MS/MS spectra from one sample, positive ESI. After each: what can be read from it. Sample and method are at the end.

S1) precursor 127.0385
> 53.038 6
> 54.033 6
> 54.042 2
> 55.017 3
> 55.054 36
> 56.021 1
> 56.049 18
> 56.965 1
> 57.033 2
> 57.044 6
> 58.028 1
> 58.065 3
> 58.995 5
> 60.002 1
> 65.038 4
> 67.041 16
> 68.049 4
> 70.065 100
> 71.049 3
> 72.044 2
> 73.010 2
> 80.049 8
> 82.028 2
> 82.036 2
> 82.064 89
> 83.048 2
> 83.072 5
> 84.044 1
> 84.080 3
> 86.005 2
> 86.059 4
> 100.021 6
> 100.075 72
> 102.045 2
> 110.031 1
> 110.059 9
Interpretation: Small ions: 57.044 C2H5N2+, 55.054 C4H7+, 54.033 C3H4N+, 53.038 C4H5+. Formula: undetermined. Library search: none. Retention time: 1.5 min.

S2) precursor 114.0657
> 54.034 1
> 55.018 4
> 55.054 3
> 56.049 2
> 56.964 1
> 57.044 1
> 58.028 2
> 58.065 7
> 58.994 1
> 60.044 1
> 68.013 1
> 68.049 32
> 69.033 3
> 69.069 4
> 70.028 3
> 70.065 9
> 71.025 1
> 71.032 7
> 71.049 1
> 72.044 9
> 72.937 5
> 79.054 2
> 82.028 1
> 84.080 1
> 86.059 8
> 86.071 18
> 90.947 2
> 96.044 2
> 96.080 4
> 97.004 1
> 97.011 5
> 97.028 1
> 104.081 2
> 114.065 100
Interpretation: C4H8N3O+; most likely C4H7N3O as [M+H]+. No structure assigned. Retention time: 1.5 min.

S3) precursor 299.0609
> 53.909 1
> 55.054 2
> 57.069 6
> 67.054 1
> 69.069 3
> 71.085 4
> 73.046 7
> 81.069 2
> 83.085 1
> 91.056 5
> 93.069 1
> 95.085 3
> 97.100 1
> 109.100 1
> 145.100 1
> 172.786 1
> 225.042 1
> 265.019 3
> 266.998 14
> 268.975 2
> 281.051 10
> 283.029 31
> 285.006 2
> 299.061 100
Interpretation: Small ions: 95.085 C7H11+, 81.069 C6H9+, 71.085 C5H11+, 69.069 C5H9+, 57.069 C4H9+, 55.054 C4H7+. Formula: undetermined. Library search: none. Retention time: 1.5 min.

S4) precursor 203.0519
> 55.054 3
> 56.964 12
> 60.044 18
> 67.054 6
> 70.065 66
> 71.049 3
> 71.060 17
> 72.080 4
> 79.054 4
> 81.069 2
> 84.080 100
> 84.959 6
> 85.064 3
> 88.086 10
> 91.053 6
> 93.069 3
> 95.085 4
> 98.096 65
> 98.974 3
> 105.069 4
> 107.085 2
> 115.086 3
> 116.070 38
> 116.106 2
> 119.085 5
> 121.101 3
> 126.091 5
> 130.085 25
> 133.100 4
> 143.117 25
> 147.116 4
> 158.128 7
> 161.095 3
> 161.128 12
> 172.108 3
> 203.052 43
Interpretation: Small ions: 91.053 C7H7+, 71.060 C3H7N2+, 60.044 C2H6NO+. Formula: undetermined. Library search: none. Retention time: 1.5 min.

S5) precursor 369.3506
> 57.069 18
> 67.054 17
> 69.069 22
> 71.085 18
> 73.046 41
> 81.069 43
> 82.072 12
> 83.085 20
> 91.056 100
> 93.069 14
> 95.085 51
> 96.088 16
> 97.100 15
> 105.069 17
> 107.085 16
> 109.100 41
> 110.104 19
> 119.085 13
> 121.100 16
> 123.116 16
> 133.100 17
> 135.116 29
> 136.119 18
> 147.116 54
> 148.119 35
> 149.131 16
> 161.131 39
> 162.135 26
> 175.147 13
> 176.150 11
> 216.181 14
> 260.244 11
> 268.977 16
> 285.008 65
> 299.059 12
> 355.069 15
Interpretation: Ion formula C27H45+; adduct and structure open. This scan alone may not settle the call. Confidence 0.98. Retention time: 1.5 min.
Chance of each structure: Cholestan-3-One, CC(C)CCCC(C)C1CCC2C3CCC4CC(=O)CCC4(C)C3CCC12C as [M+H-H2O]+: 16%; 5-beta-cholestan-3-beta,6-beta-diol, CC(C)CCCC(C)C1CCC2C3CC(O)C4CC(O)CCC4(C)C3CCC12C as [M+H-2H2O]+: 6%; 5beta-cholestane-3alpha,7alpha-diol, CC(C)CCCC(C)C1CCC2C3C(O)CC4CC(O)CCC4(C)C3CCC12C as [M+H-2H2O]+: 6%; 5alpha-Hydroxycholesterol, CC(C)CCCC(C)C1CCC2C3CCC4(O)CC(O)CCC4(C)C3CCC12C as [M+H-2H2O]+: 5%; CC(C)CCCC(C)C1CCC2C3CCC4CC(O)CC(O)C4(C)C3CCC12C as [M+H-2H2O]+: 5%; none of these: 62%
Peaks: 175.147 C13H19+ loss of C14H26; 161.131 C12H17+; 149.131 C11H17+; 147.116 C11H15+; 135.116 C10H15+; 133.100 C10H13+; 123.116 C9H15+; 121.100 C9H13+; 119.085 C9H11+; 109.100 C8H13+; 107.085 C8H11+; 105.069 C8H9+; 97.100 C7H13+; 95.085 C7H11+; 93.069 C7H9+; 83.085 C6H11+; 81.069 C6H9+; 71.085 C5H11+; 69.069 C5H9+; 67.054 C5H7+; 57.069 C4H9+

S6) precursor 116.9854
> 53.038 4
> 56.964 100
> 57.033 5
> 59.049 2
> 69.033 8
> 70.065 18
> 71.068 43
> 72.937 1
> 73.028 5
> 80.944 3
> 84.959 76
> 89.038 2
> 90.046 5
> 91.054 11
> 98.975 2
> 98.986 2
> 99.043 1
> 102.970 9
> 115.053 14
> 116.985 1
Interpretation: Probably not a sample metabolite as such: calcium adduct ion, CaC2H5O3+. Confidence 0.73. Retention time: 1.5 min.

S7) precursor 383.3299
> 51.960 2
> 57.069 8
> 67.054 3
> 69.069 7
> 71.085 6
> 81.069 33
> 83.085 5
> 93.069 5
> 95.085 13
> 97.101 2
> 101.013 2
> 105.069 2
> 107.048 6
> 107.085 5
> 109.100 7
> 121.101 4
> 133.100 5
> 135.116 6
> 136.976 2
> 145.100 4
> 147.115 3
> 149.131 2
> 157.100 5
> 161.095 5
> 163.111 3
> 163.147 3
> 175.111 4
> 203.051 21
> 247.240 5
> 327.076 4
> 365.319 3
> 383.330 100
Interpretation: [M+H]+ of C27H42O; a weak lead is 3,5-cholestadien-7-one, CC(C)CCCC(C)C1CCC2C3C(=O)C=C4C=CCCC4(C)C3CCC12C or something close to it. Class: Steroids and steroid derivatives. Confidence 0.51. Retention time: 1.5 min.
Chance of each structure for C27H42O [M+H]+: 3,5-cholestadien-7-one, CC(C)CCCC(C)C1CCC2C3C(=O)C=C4C=CCCC4(C)C3CCC12C: 41%; CC(C)CCCC(C)C1CCC2C3=CC=C4CC(=O)CCC4(C)C3CCC21C: 20%; CC(C)CCCC(C)C1CCC2C3=CC(=O)C4CC=CCC4(C)C3CCC21C: 6%; none of these: 33%
Peaks: 383.330 C27H43O+ precursor; 247.240 C18H31+ loss of C9H12O; 175.111 C12H15O+; 163.147 C12H19+; 163.111 C11H15O+; 161.095 C11H13O+; 157.100 C12H13+; 149.131 C11H17+; 147.115 C11H15+; 145.100 C11H13+; 135.116 C10H15+; 133.100 C10H13+; 121.101 C9H13+; 109.100 C8H13+; 107.085 C8H11+; 107.048 C7H7O+; 105.069 C8H9+; 97.101 C7H13+; 95.085 C7H11+; 93.069 C7H9+; 83.085 C6H11+; 81.069 C6H9+; 71.085 C5H11+; 69.069 C5H9+; 67.054 C5H7+; 57.069 C4H9+

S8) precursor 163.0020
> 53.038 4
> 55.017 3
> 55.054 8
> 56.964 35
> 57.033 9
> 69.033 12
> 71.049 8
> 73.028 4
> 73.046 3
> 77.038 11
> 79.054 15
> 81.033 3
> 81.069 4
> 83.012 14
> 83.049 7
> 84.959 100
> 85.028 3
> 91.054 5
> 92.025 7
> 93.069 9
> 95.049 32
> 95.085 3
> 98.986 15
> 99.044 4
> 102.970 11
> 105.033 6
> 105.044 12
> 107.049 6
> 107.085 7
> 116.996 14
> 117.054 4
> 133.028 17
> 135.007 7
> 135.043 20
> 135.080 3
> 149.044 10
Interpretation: Probably not a sample metabolite as such: calcium adduct ion, CaC2H7N2O4+. Confidence 0.62. Retention time: 1.5 min.

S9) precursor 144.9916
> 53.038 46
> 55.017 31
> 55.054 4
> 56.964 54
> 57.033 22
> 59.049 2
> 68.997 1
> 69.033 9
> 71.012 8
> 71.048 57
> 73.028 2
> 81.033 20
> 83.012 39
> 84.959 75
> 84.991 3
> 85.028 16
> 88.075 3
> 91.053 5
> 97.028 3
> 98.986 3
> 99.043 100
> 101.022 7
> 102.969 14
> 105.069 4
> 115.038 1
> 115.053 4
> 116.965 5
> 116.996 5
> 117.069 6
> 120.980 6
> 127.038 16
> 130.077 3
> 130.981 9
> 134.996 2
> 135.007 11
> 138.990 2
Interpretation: Small ions: 83.012 C4H3O2+, 71.012 C3H3O2+. Formula: undetermined. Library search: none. Retention time: 1.5 min.

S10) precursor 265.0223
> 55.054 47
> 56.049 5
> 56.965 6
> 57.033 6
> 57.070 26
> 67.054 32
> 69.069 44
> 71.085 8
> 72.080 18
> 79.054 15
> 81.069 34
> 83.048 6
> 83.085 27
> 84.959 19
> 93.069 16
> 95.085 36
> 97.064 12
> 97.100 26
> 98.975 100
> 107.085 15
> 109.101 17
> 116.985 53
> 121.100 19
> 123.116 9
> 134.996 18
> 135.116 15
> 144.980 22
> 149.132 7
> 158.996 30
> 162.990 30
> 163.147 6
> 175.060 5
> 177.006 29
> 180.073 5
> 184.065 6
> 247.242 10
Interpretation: Probably not a sample metabolite as such: calcium adduct ion, CaC7H13O8+. This scan alone may not settle the call. Confidence 0.90. Retention time: 1.5 min.

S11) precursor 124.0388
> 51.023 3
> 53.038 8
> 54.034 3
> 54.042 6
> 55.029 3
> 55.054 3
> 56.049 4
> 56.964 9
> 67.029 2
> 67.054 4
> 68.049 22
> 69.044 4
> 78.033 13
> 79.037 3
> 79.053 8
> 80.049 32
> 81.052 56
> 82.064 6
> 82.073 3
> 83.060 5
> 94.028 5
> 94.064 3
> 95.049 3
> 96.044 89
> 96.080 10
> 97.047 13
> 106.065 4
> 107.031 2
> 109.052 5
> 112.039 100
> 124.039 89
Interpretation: C6H6NO2+; most likely C6H5NO2 as [M+H]+. No structure assigned. Confidence 0.81. Retention time: 1.5 min.
Peaks: 124.039 C6H6NO2+ precursor; 96.044 C5H6NO+ loss of CO; 94.028 C5H4NO+ loss of CH2O; 80.049 C5H6N+ loss of CO2; 78.033 C5H4N+ loss of CH2O2; 68.049 C4H6N+ loss of C2O2; 53.038 C4H5+ loss of C2HNO2

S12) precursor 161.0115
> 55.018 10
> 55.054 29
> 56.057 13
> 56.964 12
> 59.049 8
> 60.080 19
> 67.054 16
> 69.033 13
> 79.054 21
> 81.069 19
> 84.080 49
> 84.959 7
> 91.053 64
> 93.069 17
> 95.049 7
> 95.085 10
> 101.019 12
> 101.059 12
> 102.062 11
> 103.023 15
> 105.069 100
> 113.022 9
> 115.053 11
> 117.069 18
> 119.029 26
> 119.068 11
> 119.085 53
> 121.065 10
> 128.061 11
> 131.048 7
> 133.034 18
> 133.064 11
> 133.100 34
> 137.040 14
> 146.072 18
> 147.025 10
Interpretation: Small ions: 113.022 C5H5O3+, 69.033 C4H5O+, 55.018 C3H3O+. Formula: undetermined. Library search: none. Retention time: 1.5 min.

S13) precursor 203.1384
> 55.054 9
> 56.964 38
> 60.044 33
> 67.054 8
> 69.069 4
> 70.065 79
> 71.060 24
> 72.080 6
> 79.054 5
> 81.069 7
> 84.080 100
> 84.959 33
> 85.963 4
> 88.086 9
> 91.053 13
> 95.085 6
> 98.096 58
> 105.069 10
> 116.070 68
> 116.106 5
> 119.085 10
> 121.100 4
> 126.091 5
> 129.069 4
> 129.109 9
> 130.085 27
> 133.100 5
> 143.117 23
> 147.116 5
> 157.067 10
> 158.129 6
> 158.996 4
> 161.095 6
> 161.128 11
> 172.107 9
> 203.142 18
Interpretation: Best ion formula, uncertain: C9H19N2O3+. Confidence 0.70. Retention time: 1.5 min.
Peaks: 161.128 C7H17N2O2+ loss of C2H2O; 143.117 C7H15N2O+ loss of C2H4O2; 130.085 C6H12NO2+ loss of C3H7NO; 126.091 C7H12NO+ loss of C2H7NO2; 116.106 C6H14NO+ loss of C3H5NO2; 116.070 C5H10NO2+ loss of C4H9NO; 105.069 C8H9+ loss of CH10N2O3; 98.096 C6H12N+ loss of C3H7NO3; 95.085 C7H11+ loss of C2H8N2O3; 91.053 C7H7+ loss of C2H12N2O3; 84.080 C5H10N+ loss of C4H9NO3; 81.069 C6H9+ loss of C3H10N2O3; 79.054 C6H7+ loss of C3H12N2O3; 72.080 C4H10N+ loss of C5H9NO3; 71.060 C3H7N2+ loss of C6H12O3; 70.065 C4H8N+ loss of C5H11NO3; 69.069 C5H9+ loss of C4H10N2O3; 67.054 C5H7+ loss of C4H12N2O3; 60.044 C2H6NO+ loss of C7H13NO2; 55.054 C4H7+ loss of C5H12N2O3

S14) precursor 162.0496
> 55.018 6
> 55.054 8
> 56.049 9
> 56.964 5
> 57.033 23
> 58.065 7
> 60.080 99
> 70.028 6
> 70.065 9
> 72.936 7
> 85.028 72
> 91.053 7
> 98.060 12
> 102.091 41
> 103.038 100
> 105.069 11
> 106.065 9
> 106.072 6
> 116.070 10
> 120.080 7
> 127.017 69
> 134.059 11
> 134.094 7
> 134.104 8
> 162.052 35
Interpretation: Small ions: 103.038 C4H7O3+, 91.053 C7H7+, 85.028 C4H5O2+. Possible markers: 85.028 (the acylcarnitine marker). Formula: undetermined. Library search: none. Retention time: 1.5 min.

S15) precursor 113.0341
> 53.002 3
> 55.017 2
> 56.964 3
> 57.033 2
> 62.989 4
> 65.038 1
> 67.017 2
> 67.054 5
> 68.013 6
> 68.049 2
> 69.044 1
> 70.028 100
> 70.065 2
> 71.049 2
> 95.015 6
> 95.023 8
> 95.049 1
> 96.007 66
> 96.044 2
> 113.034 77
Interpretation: Tentatively Uracil, O=c1cc[nH]c(=O)[nH]1 (C4H4N2O2, [M+H]+). Confidence 0.61. Retention time: 1.6 min.
Chance of each structure for C4H4N2O2 [M+H]+: Uracil, O=c1cc[nH]c(=O)[nH]1: 61%; none of these: 39%
Peaks: 113.034 C4H5N2O2+ precursor; 96.007 C4H2NO2+ loss of NH3; 95.023 C4H3N2O+ loss of H2O; 70.028 C3H4NO+ loss of HNCO; 68.013 C3H2NO+ loss of CH3NO

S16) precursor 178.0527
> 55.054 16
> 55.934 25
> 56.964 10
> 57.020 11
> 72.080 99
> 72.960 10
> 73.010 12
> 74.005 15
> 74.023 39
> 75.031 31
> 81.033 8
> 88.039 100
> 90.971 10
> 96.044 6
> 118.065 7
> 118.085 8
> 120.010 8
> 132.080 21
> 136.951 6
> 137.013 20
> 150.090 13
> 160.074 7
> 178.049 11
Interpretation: Tentatively 2-amino-3-prop-2-enylsulfinylpropanoic acid, C=CC[S+]([O-])CC(N)C(=O)O (C6H11NO3S, [M+H]+). Confidence 0.54. Retention time: 1.6 min.
Chance of each structure for C6H11NO3S [M+H]+: 2-amino-3-prop-2-enylsulfinylpropanoic acid, C=CC[S+]([O-])CC(N)C(=O)O: 54%; none of these: 46%
Peaks: 120.010 C3H6NO2S+ loss of C3H6O; 118.085 C5H12NO2+ loss of COS; 96.044 C5H6NO+ loss of CH6O2S; 88.039 C3H6NO2+ loss of C3H6OS; 81.033 C5H5O+ loss of CH7NO2S; 74.023 C2H4NO2+ loss of C4H8OS; 74.005 C2H4NS+ loss of C4H8O3; 73.010 C3H5S+ loss of C3H7NO3; 72.080 C4H10N+ loss of C2H2O3S; 55.054 C4H7+ loss of C2H5NO3S

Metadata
Species: Homo sapiens
Mass spectrometer: Orbitrap Fusion Lumos
Preparation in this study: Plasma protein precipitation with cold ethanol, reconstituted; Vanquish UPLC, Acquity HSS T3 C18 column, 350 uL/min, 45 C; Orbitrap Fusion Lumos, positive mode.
Sample metadata: material: plasma (NIST RM 8231 suite); extract: cold ethanol protein precipitation; group: suite 2 material C; method: C18 HSS T3, positive mode
Study: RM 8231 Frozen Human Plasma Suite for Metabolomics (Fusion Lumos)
